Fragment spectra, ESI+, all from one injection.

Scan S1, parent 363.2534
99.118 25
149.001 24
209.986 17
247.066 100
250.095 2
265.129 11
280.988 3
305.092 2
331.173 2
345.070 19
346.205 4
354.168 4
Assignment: Ion formula probably C22H35O4+. This scan alone may not settle the call. Much of the strong signal is not assigned to this ion. Elutes at 3.6 min.

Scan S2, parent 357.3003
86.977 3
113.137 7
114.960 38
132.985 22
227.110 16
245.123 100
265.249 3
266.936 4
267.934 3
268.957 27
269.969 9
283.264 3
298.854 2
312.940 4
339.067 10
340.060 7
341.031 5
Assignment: Ion formula probably C21H41O4+. This scan alone may not settle the call. Much of the strong signal is not assigned to this ion. Elutes at 3.4 min.

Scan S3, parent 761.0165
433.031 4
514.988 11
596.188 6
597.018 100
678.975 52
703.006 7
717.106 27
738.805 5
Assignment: Likely salt cluster ion: C18H27O18Na10+. This scan alone may not settle the call. Elutes at 3.3 min.

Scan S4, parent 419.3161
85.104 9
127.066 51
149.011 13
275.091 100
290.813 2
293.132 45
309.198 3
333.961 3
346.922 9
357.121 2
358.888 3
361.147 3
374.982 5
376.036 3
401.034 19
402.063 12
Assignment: Ion formula probably C26H43O4+. This scan alone may not settle the call. Much of the strong signal is not assigned to this ion. Elutes at 3.5 min.

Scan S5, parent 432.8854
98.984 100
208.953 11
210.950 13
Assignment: Likely inorganic or metal-containing ion. Elutes at 3.4 min.

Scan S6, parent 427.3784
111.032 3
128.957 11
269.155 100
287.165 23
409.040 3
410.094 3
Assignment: Ion formula C26H51O4+; adduct and structure open. This scan alone may not settle the call. Much of the strong signal is not assigned to this ion. Elutes at 3.5 min.

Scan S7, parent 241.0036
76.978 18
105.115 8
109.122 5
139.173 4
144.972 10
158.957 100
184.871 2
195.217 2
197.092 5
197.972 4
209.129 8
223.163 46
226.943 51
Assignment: Likely inorganic or metal-containing ion. This scan alone may not settle the call. Elutes at 3.3 min.

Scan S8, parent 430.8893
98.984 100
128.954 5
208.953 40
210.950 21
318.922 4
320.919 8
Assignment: Likely inorganic or metal-containing ion. Elutes at 3.4 min.

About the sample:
Organism: Homo sapiens
MS platform: LTQ Orbitrap Velos
Preparation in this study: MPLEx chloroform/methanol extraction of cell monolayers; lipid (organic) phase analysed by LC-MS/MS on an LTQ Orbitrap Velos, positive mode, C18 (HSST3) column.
Strain: Calu-3
Method: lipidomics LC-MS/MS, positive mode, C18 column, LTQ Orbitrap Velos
Treatment: mock infection
Time: 0 h
Material: cultured lung cells, lipid extract
Extract: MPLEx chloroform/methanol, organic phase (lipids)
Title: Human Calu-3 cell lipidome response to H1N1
Keywords: omics, lipidomics, H7N9
